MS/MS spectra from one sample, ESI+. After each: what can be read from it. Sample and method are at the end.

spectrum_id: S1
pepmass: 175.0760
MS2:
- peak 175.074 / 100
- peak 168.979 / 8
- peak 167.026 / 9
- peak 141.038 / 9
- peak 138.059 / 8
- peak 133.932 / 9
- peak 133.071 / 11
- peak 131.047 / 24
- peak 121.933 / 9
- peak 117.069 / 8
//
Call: Ion formula probably C11H11O2+. This scan alone may not settle the call. RT 2.4 min.

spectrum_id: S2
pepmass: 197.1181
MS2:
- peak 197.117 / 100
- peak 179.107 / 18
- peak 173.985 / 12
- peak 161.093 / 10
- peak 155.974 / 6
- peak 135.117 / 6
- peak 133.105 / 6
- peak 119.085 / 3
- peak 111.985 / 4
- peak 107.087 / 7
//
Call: [M+H]+ of C11H16O3, probably Loliolide, CC1(C)CC(O)CC2(C)OC(=O)C=C12. RT 2.3 min.

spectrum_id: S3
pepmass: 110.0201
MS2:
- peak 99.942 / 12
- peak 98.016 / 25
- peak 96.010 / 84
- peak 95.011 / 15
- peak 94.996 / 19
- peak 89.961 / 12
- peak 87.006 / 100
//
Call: Probably not a sample metabolite as such: magnesium adduct ion, MgC2H7O2Na+. This scan alone may not settle the call. Estimated probability 0.80. RT 2.1 min.

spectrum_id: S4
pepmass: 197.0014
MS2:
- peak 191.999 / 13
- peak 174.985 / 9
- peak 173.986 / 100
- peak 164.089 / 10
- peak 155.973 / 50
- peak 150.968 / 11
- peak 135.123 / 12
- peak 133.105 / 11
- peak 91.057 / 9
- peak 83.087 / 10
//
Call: Reads as inorganic or metal-containing ion. Estimated probability 0.80. RT 2.5 min.

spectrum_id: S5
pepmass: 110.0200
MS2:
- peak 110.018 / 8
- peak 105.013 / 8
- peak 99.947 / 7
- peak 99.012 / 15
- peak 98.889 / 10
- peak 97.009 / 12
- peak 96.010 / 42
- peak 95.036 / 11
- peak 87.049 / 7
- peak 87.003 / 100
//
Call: Probably not a sample metabolite as such: magnesium adduct ion, MgC2H7O2Na+. This scan alone may not settle the call. Estimated probability 0.79. RT 2.1 min.

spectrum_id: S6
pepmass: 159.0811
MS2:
- peak 159.081 / 43 (C11H11O+ (precursor))
- peak 155.063 / 9
- peak 132.084 / 9
- peak 131.085 / 85 (C10H11+)
- peak 129.071 / 100
- peak 128.063 / 22
- peak 119.047 / 14
- peak 117.071 / 17 (C9H9+)
- peak 116.058 / 9
- peak 98.971 / 9
//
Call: Ion formula C11H11O+; adduct and structure open. This scan alone may not settle the call. Estimated probability 0.98. RT 2.2 min.

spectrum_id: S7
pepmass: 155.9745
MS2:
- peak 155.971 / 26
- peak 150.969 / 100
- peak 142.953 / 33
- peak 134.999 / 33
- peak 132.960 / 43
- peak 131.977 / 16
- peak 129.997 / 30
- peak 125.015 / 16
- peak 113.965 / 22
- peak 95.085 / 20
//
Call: Reads as inorganic or metal-containing ion. Estimated probability 0.80. RT 2.1 min.

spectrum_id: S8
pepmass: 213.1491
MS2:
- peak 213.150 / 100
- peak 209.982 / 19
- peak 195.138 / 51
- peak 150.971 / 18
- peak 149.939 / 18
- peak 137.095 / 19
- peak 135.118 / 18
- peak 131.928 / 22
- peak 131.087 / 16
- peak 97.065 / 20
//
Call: Ion formula C12H21O3+; adduct and structure open. RT 2.4 min.

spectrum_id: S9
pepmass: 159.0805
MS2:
- peak 159.079 / 89 (C11H11O+ (precursor))
- peak 141.074 / 14
- peak 132.091 / 18
- peak 131.086 / 100 (C10H11+)
- peak 129.068 / 75
- peak 128.063 / 33
- peak 119.048 / 49 (C8H7O+)
- peak 117.070 / 12 (C9H9+)
- peak 115.055 / 13 (C9H7+)
- peak 98.976 / 13
//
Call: Ion C11H11O+, likely [M+H]+ of C11H10O; structure open. This scan alone may not settle the call. Estimated probability 0.77. RT 2.2 min.
Chance of each structure for C11H10O [M+H]+: 2-naphthalenemethanol, OCc1ccc2ccccc2c1, p=0.18; not listed, p=0.82

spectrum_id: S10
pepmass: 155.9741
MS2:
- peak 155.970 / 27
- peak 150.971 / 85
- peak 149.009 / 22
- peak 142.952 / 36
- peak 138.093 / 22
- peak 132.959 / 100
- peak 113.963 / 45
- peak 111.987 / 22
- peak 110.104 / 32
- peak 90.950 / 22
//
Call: Reads as inorganic or metal-containing ion. Estimated probability 0.80. RT 2.0 min.

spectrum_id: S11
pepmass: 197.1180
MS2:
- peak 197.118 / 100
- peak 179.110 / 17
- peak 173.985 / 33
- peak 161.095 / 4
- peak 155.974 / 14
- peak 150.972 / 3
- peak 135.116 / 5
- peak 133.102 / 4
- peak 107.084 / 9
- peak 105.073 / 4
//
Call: Ion formula C11H17O3+; adduct and structure open. This scan alone may not settle the call. RT 2.3 min.

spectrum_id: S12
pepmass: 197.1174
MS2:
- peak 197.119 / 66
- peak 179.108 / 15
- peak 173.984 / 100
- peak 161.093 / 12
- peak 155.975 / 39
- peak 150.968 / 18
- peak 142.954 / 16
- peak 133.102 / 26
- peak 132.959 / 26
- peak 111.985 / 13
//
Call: Losses from the precursor: CH2O2 + H2O to 133.102. Fragments with one fitting formula: 133.102 C10H13+. Formula: undetermined. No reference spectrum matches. RT 2.3 min.

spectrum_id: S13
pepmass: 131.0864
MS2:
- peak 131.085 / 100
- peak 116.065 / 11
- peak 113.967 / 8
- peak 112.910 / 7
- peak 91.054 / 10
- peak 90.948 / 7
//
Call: Ion formula probably C10H11+. This scan alone may not settle the call. RT 2.6 min.

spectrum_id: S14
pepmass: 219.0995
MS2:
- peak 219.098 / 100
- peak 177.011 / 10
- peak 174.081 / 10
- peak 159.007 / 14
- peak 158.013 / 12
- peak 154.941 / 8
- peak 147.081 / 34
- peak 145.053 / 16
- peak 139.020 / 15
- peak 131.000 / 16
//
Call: Ion formula C11H16NaO3+; adduct and structure open. Another ion of the same compound would help confirm this. RT 2.2 min.

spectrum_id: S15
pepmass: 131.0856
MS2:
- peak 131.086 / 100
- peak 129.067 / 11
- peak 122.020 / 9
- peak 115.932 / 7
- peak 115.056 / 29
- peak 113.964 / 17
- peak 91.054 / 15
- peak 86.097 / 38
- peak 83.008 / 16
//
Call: Fragments with one fitting formula: 91.054 C7H7+. Possible markers: 91.054 (benzyl or tropylium). Formula: undetermined. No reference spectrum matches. RT 2.2 min.

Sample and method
Source: Mus musculus
Instrument: Bruker impact HD (Q-TOF)
Preparation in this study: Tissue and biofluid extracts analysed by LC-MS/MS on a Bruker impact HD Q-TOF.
Run details: time: embryonic day 17.5
Dataset: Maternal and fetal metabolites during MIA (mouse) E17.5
